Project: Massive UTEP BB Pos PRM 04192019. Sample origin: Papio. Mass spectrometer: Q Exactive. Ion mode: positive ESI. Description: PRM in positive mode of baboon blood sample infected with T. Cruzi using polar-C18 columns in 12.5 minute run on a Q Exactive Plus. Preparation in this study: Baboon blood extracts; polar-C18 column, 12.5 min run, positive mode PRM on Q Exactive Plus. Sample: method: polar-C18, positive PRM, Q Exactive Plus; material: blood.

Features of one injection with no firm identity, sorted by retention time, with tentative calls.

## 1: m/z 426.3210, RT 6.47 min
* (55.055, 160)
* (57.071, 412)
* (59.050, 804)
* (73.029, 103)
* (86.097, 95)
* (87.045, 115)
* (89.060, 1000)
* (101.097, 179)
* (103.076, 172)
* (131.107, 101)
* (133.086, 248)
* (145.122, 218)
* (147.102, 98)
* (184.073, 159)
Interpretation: Tentative composition C24H44NO5+. This scan alone may not settle the call.
Peaks: 55.055 C4H7+; 57.071 C4H9+; 59.050 C3H7O+; 73.029 C3H5O2+; 87.045 C4H7O2+; 101.097 C6H13O+; 103.076 C5H11O2+; 131.107 C7H15O2+; 145.122 C8H17O2+; 147.102 C7H15O3+

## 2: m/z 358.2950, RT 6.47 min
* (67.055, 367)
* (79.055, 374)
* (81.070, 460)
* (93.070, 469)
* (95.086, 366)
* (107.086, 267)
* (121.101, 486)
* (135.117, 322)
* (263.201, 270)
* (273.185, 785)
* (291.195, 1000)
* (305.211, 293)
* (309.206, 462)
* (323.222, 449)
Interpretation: The ion is C20H40NO4+. This scan alone may not settle the call.
Peaks: 67.055 C5H7+; 79.055 C6H7+; 81.070 C6H9+; 93.070 C7H9+; 95.086 C7H11+; 107.086 C8H11+; 121.101 C9H13+; 135.117 C10H15+; 263.201 C17H27O2+ (C3H13NO2 lost)

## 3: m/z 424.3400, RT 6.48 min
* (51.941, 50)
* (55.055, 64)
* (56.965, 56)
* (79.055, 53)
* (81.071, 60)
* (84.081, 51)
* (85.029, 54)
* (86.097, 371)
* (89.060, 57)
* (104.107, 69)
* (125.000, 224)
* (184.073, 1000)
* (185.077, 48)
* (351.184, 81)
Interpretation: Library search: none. No formula scored well. Small ions: 104.107 C5H14NO+, 89.060 C4H9O2+, 86.097 C5H12N+, 85.029 C4H5O2+, 84.081 C5H10N+, 81.071 C6H9+, 79.055 C6H7+, 55.055 C4H7+.

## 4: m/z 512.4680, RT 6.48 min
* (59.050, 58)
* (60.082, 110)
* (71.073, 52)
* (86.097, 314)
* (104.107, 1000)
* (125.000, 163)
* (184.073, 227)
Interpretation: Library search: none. Ranked ion formulas (unconfirmed): C31H62NO4+ 0.78. Assuming C31H62NO4+: assigned ions: 104.107 C5H14NO+, 86.097 C5H12N+, 60.082 C3H10N+, 59.050 C3H7O+.

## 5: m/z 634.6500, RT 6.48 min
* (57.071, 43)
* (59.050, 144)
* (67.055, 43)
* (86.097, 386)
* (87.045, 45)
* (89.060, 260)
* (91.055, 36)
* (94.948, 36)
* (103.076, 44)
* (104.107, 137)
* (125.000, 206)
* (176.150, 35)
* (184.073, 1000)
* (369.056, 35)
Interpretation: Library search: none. No formula scored well. Small ions: 104.107 C5H14NO+, 89.060 C4H9O2+, 86.097 C5H12N+, 59.050 C3H7O+. Possible markers: 89.060 (polyethylene glycol unit).

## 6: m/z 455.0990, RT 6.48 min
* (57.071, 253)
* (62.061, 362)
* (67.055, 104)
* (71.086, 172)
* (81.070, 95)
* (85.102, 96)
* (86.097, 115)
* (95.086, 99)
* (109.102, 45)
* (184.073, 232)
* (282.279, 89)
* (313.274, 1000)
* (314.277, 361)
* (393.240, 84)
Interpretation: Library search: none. No formula scored well. Small ions: 95.086 C7H11+, 86.097 C5H12N+, 85.102 C6H13+, 81.070 C6H9+, 71.086 C5H11+, 67.055 C5H7+, 62.061 C2H8NO+, 57.071 C4H9+.

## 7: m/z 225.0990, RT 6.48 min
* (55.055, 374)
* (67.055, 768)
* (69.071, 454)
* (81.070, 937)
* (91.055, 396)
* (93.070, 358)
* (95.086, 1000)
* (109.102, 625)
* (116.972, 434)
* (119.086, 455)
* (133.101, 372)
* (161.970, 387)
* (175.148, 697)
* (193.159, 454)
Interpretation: Likely inorganic or metal-containing ion. This scan alone may not settle the call.

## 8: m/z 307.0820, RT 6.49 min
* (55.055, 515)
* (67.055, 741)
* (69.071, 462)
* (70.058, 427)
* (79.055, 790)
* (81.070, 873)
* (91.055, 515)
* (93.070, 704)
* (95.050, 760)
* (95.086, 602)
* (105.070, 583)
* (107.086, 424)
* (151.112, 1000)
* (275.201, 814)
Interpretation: Tentative composition C15H15O7+. The call may need more than this one scan.
Peaks: 55.055 C4H7+; 67.055 C5H7+; 69.071 C5H9+; 79.055 C6H7+; 81.070 C6H9+; 91.055 C7H7+; 93.070 C7H9+; 95.050 C6H7O+; 95.086 C7H11+; 105.070 C8H9+; 107.086 C8H11+

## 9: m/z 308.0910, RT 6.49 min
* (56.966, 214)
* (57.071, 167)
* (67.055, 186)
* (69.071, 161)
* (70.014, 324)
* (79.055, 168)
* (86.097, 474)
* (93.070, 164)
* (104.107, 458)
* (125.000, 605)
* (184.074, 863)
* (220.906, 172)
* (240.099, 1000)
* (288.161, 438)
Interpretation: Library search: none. No formula scored well. Small ions: 104.107 C5H14NO+, 93.070 C7H9+, 86.097 C5H12N+, 79.055 C6H7+, 69.071 C5H9+, 67.055 C5H7+, 57.071 C4H9+. Possible markers: 104.107 (choline).

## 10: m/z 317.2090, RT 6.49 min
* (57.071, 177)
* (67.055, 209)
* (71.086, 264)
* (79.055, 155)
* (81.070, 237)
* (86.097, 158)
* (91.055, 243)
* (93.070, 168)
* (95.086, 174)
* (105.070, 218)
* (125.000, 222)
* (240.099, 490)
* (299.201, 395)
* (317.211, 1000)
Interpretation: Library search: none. No formula scored well. Losses from the precursor: H2O to 299.201. Small ions: 105.070 C8H9+, 95.086 C7H11+, 93.070 C7H9+, 91.055 C7H7+, 86.097 C5H12N+, 81.070 C6H9+, 79.055 C6H7+, 71.086 C5H11+, 67.055 C5H7+, 57.071 C4H9+. Possible markers: 91.055 (benzyl or tropylium).

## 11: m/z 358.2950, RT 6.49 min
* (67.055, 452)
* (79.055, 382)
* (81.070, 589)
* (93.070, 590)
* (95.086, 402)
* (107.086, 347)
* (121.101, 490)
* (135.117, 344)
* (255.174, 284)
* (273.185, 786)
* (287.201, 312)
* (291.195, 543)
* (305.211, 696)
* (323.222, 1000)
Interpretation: The ion is C20H40NO4+. This scan alone may not settle the call.
Peaks: 67.055 C5H7+; 79.055 C6H7+; 81.070 C6H9+; 93.070 C7H9+; 95.086 C7H11+; 107.086 C8H11+; 121.101 C9H13+; 135.117 C10H15+

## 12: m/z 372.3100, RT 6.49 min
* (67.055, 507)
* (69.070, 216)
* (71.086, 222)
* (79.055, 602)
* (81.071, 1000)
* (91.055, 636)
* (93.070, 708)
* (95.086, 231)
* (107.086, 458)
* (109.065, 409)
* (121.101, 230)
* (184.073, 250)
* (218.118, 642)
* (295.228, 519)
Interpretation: Tentative composition C21H42NO4+.
Peaks: 67.055 C5H7+; 69.070 C5H9+; 71.086 C5H11+; 79.055 C6H7+; 81.071 C6H9+; 91.055 C7H7+; 93.070 C7H9+; 95.086 C7H11+; 107.086 C8H11+; 109.065 C7H9O+; 121.101 C9H13+; 295.228 C18H31O3+ (C3H11NO lost)

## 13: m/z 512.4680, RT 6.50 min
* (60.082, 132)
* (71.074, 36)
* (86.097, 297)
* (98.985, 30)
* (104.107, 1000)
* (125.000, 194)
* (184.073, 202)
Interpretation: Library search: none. Ranked ion formulas (unconfirmed): C31H62NO4+ 0.70. Assuming C31H62NO4+: assigned ions: 104.107 C5H14NO+, 86.097 C5H12N+, 60.082 C3H10N+.

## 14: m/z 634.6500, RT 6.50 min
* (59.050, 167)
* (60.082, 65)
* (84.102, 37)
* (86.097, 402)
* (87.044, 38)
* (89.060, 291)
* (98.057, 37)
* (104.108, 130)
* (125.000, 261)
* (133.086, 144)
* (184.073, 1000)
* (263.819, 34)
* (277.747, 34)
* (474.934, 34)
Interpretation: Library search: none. No formula scored well. Small ions: 104.108 C5H14NO+, 89.060 C4H9O2+, 86.097 C5H12N+, 60.082 C3H10N+, 59.050 C3H7O+. Possible markers: 89.060 (polyethylene glycol unit).

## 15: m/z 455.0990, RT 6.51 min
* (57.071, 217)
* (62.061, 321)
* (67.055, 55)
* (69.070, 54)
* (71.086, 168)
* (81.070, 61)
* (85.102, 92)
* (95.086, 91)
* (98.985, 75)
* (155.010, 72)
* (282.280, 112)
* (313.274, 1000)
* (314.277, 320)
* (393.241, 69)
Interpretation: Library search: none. No formula scored well. Small ions: 95.086 C7H11+, 85.102 C6H13+, 81.070 C6H9+, 71.086 C5H11+, 69.070 C5H9+, 67.055 C5H7+, 62.061 C2H8NO+, 57.071 C4H9+.
